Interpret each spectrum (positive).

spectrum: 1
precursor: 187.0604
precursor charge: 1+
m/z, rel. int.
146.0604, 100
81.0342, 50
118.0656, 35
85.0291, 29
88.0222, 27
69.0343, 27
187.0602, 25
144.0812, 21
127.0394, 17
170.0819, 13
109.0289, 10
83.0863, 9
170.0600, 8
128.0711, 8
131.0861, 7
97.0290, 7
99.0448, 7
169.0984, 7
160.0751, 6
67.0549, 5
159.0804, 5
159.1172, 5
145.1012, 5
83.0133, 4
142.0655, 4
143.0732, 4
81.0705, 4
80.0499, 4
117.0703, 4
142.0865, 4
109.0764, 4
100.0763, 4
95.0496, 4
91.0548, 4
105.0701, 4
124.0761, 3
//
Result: Ion formula C8H11O5+; adduct and structure open. A better scan would help confirm this. Much of the strong signal is not assigned to this ion. RT = 635 s

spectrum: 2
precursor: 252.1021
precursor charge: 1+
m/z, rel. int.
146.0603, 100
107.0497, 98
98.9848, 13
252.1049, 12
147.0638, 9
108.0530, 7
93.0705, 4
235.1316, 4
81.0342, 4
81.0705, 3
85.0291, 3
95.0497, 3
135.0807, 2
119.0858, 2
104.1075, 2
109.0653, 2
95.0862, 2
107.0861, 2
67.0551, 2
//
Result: Likely formula C16H13NO2 ([M+H]+, ion C16H14NO2+). (p = 0.77). RT = 636 s.
Chance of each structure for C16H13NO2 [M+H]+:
- 1-[(4-hydroxyphenyl)methyl]indole-3-carbaldehyde, O=Cc1cn(Cc2ccc(O)cc2)c2ccccc12 10%
- none of these 90%
Annotated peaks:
- 107.0497: C7H7O+
- 146.0603: C9H8NO+
- 252.1049: precursor

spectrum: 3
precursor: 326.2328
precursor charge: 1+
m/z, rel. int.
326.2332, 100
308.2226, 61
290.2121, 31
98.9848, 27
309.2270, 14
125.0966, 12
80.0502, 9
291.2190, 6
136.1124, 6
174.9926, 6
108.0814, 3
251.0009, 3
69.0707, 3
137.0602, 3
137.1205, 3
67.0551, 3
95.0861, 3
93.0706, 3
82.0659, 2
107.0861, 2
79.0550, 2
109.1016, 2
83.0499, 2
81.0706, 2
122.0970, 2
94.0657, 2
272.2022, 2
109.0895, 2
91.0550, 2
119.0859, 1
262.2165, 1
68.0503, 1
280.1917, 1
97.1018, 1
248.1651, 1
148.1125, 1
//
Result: Likely formula C18H31NO4 ([M+H]+, ion C18H32NO4+). (p = 0.85). RT = 636 s.
Chance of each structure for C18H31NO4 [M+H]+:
- 8-[3-(7-carboxyheptyl)-1H-azirin-2-yl]octanoic acid, O=C(O)CCCCCCCC1=C(CCCCCCCC(=O)O)N1 9%
- 10-Nitrolinoleic acid, CCCCCC=CCC(=CCCCCCCCC(=O)O)[N+](=O)[O-] 4%
- none of these 87%
Annotated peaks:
- 67.0551: C5H7+
- 69.0707: C5H9+
- 80.0502: C5H6N+
- 93.0706: C7H9+
- 95.0861: C7H11+
- 108.0814: C7H10N+
- 125.0966: C8H13O+
- 136.1124: C9H14N+
- 137.0602: C8H9O2+
- 290.2121: C18H28NO2+
- 308.2226: C18H30NO3+
- 326.2332: precursor

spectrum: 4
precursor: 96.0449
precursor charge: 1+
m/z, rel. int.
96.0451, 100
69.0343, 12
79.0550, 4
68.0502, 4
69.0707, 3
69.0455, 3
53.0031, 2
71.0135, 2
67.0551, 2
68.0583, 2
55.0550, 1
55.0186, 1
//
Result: Neutral losses: HCN to 69.0343, CO to 68.0502. Low-mass fragments fit 68.0502 C4H6N+. RT = 637 s

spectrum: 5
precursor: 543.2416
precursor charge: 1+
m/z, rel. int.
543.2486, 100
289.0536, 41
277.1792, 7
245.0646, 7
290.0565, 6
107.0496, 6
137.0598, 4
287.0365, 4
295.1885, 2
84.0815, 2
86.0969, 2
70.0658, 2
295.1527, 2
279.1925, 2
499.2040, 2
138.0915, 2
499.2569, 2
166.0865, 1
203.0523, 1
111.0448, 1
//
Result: Low-mass fragments fit 107.0496 C7H7O+, 86.0969 C5H12N+, 84.0815 C5H10N+, 70.0658 C4H8N+. RT = 637 s

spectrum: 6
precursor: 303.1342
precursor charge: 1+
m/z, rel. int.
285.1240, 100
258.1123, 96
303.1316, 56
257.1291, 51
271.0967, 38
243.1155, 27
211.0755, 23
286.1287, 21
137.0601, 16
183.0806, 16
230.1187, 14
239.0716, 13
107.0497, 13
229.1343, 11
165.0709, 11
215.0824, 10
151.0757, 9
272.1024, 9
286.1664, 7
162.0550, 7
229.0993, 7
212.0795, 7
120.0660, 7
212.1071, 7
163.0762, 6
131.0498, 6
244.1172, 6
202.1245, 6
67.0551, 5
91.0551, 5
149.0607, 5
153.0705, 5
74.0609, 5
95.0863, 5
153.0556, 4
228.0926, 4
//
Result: Neutral losses: H2O to 285.1240, CH3NO to 258.1123, CH2O2 to 257.1291, C2H2O3 to 229.1343. Low-mass fragments fit 165.0709 C13H9+, 120.0660 C4H10NO3+, 107.0497 C7H7O+. RT = 637 s

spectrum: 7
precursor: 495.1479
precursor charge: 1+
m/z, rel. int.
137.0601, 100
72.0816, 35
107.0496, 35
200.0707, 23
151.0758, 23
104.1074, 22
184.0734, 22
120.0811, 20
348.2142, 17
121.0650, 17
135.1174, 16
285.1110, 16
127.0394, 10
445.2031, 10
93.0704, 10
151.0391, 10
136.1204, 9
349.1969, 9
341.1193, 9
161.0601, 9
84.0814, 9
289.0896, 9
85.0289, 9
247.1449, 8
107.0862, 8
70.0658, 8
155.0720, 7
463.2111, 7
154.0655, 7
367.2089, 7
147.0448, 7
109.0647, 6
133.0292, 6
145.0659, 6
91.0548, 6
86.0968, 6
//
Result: Low-mass fragments fit 151.0391 C8H7O3+, 135.1174 C10H15+, 127.0394 C6H7O3+, 121.0650 C8H9O+, 120.0811 C8H10N+, 107.0862 C8H11+, 107.0496 C7H7O+, 104.1074 C5H14NO+, 93.0704 C7H9+, 91.0548 C7H7+, 86.0968 C5H12N+, 85.0289 C4H5O2+, 84.0814 C5H10N+, 70.0658 C4H8N+. Commonly read as 120.0811 (phenylalanine immonium), 104.1074 (choline), though other structures fit. RT = 638 s

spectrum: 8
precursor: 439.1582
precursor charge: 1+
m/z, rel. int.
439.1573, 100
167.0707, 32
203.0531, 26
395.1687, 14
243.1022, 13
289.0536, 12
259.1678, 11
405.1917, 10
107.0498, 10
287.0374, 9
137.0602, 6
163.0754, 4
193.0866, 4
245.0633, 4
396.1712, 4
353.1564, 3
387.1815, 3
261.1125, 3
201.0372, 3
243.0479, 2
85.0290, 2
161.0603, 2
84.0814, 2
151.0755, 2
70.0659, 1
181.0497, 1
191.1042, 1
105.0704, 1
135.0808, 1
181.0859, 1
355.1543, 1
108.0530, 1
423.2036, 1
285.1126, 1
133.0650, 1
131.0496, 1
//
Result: Best ion formula, uncertain: C19H28NaO10+. (p = 0.51). RT = 638 s.
Annotated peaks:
- 85.0290: C4H5O2+
- 107.0498: C7H7O+
- 137.0602: C8H9O2+
- 151.0755: C9H11O2+
- 161.0603: C10H9O2+
- 163.0754: C10H11O2+
- 167.0707: C9H11O3+
- 181.0497: C9H9O4+
- 191.1042: C10H16NaO2+
- 193.0866: C11H13O3+
- 201.0372: C6H10NaO6+
- 203.0531: C6H12NaO6+
- 243.0479: C8H12NaO7+
- 245.0633: C8H14NaO7+
- 259.1678: C15H24NaO2+
- 261.1125: C15H17O4+
- 289.0536: C9H14NaO9+
- 395.1687: C18H28NaO8+
- 439.1573: precursor

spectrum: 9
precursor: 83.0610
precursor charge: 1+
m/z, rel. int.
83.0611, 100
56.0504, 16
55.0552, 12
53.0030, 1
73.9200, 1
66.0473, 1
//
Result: Likely formula C4H6N2 ([M+H]+, ion C4H7N2+). (p = 0.72). RT = 638 s.
Chance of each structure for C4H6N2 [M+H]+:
- Fomepizole, Cc1cn[nH]c1 12%
- 4-methylimidazole, Cc1cnc[nH]1 6%
- 1-Methylimidazole, Cn1ccnc1 5%
- 2-Methylimidazole, Cc1ncc[nH]1 4%
- none of these 73%
Annotated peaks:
- 56.0504: C3H6N+
- 83.0611: precursor

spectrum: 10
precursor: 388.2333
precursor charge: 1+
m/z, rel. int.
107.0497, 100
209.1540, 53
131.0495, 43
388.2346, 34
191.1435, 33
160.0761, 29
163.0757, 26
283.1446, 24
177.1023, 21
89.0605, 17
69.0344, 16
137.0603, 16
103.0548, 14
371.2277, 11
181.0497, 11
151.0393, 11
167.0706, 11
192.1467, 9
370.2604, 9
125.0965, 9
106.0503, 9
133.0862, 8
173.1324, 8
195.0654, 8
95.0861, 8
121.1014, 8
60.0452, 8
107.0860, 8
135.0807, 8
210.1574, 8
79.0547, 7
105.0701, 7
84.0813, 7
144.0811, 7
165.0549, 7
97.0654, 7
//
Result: Best ion formula, uncertain: C19H34NO7+. (p = 0.59). RT = 639 s.
Annotated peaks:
- 69.0344: C4H5O+
- 79.0547: C6H7+
- 89.0605: C4H9O2+
- 95.0861: C7H11+
- 97.0654: C6H9O+
- 103.0548: C8H7+
- 105.0701: C8H9+
- 107.0497: C7H7O+
- 107.0860: C8H11+
- 121.1014: C9H13+
- 125.0965: C8H13O+
- 131.0495: C9H7O+
- 133.0862: C6H13O3+
- 135.0807: C9H11O+
- 137.0603: C8H9O2+
- 151.0393: C8H7O3+
- 160.0761: C10H10NO+
- 163.0757: C10H11O2+
- 165.0549: C9H9O3+
- 167.0706: C9H11O3+
- 173.1324: C13H17+
- 181.0497: C9H9O4+
- 191.1435: C13H19O+
- 195.0654: C10H11O4+
- 209.1540: C13H21O2+
- 388.2346: precursor

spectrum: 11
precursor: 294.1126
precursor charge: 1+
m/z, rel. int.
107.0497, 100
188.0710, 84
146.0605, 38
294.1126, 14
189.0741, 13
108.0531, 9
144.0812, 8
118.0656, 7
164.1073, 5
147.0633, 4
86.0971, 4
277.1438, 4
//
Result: Best ion formula, uncertain: C18H16NO3+. (p = 0.57). RT = 639 s.
Annotated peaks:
- 107.0497: C7H7O+
- 118.0656: C8H8N+
- 144.0812: C10H10N+
- 146.0605: C9H8NO+
- 188.0710: C11H10NO2+
- 294.1126: precursor

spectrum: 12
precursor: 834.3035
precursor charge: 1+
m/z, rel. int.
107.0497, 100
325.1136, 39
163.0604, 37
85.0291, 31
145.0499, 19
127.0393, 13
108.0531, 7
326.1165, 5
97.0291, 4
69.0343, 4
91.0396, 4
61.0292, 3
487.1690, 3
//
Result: Best ion formula, uncertain: C36H52NO21+. (p = 0.53). RT = 640 s.
Annotated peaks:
- 85.0291: C4H5O2+
- 107.0497: C7H7O+
- 127.0393: C6H7O3+
- 145.0499: C6H9O4+
- 163.0604: C6H11O5+
- 325.1136: C12H21O10+

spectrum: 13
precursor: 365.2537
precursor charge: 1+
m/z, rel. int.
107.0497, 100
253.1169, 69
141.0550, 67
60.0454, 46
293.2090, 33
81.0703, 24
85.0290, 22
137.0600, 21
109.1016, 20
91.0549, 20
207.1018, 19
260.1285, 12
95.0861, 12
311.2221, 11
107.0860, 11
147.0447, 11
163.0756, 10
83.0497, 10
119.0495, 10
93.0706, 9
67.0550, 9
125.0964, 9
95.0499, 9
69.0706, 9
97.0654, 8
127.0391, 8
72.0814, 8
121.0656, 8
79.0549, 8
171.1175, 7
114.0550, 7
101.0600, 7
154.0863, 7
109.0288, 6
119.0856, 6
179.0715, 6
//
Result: Likely formula C18H36O7 ([M+H]+, ion C18H37O7+). A better scan would help confirm this. (p = 0.92). RT = 640 s.
Annotated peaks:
- 67.0550: C5H7+
- 69.0706: C5H9+
- 79.0549: C6H7+
- 81.0703: C6H9+
- 83.0497: C5H7O+
- 85.0290: C4H5O2+
- 91.0549: C7H7+
- 93.0706: C7H9+
- 95.0499: C6H7O+
- 95.0861: C7H11+
- 97.0654: C6H9O+
- 101.0600: C5H9O2+
- 107.0497: C7H7O+
- 107.0860: C8H11+
- 109.0288: C6H5O2+
- 109.1016: C8H13+
- 119.0495: C8H7O+
- 119.0856: C9H11+
- 121.0656: C8H9O+
- 125.0964: C8H13O+
- 127.0391: C6H7O3+
- 137.0600: C8H9O2+
- 141.0550: C7H9O3+
- 147.0447: C9H7O2+
- 163.0756: C10H11O2+
- 171.1175: C13H15+
- 179.0715: C10H11O3+
- 311.2221: C18H31O4+

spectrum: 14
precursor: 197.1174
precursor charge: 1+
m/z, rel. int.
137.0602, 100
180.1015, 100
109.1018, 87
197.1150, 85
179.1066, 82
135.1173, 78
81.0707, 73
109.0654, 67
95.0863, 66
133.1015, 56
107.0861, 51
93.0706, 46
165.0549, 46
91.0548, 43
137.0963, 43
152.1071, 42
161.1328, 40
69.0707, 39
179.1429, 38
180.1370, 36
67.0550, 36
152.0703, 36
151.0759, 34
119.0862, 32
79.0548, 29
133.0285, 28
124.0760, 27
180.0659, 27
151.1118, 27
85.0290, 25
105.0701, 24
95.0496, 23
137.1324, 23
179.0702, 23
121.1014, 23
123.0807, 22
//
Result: Neutral losses: H2O to 179.1066, C2H6O to 151.0759, C2H4O2 to 137.0963, CH2O2 + H2O to 133.1015. Low-mass fragments fit 152.1071 C9H14NO+, 151.0759 C9H11O2+, 137.0963 C9H13O+, 137.0602 C8H9O2+, 135.1173 C10H15+, 133.1015 C10H13+, 124.0760 C7H10NO+, 123.0807 C8H11O+, 121.1014 C9H13+, 119.0862 C9H11+, 109.1018 C8H13+, 109.0654 C7H9O+, 107.0861 C8H11+, 105.0701 C8H9+, 95.0863 C7H11+, 95.0496 C6H7O+, 93.0706 C7H9+, 91.0548 C7H7+, 85.0290 C4H5O2+, 81.0707 C6H9+, 79.0548 C6H7+. Commonly read as 91.0548 (benzyl or tropylium), though other structures fit. RT = 640 s

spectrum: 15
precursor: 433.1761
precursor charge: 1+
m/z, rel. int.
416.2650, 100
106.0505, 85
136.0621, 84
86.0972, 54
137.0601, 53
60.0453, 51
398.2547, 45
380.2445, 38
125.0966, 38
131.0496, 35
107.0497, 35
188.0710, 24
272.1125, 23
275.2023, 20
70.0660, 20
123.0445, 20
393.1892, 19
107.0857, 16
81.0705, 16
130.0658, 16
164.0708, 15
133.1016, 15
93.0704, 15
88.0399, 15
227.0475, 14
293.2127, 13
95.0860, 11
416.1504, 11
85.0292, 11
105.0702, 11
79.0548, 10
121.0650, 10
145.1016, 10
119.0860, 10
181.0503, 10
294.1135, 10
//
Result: Likely formula C25H24N2O5 ([M+H]+, ion C25H25N2O5+). A better scan would help confirm this. (p = 0.72). RT = 641 s.
Annotated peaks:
- 60.0453: C2H6NO+
- 70.0660: C4H8N+
- 79.0548: C6H7+
- 81.0705: C6H9+
- 85.0292: C4H5O2+
- 86.0972: C5H12N+
- 88.0399: C3H6NO2+
- 93.0704: C7H9+
- 95.0860: C7H11+
- 105.0702: C8H9+
- 106.0505: C3H8NO3+
- 107.0497: C7H7O+
- 107.0857: C8H11+
- 119.0860: C9H11+
- 121.0650: C8H9O+
- 123.0445: C7H7O2+
- 125.0966: C8H13O+
- 130.0658: C9H8N+
- 131.0496: C9H7O+
- 133.1016: C10H13+
- 137.0601: C8H9O2+
- 145.1016: C11H13+
- 164.0708: C9H10NO2+
- 181.0503: C9H9O4+
- 188.0710: C11H10NO2+
- 294.1135: C18H16NO3+
- 416.1504: C25H22NO5+

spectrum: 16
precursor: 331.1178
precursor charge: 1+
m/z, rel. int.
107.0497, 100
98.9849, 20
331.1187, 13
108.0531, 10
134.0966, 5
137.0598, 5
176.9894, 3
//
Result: Best ion formula, uncertain: C18H19O6+. (p = 0.64). RT = 641 s.
Annotated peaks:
- 107.0497: C7H7O+
- 137.0598: C8H9O2+
- 331.1187: precursor

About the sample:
Species: Cyrtopodium glutiniferum
Mass spectrometer: Q Exactive Plus
Preparation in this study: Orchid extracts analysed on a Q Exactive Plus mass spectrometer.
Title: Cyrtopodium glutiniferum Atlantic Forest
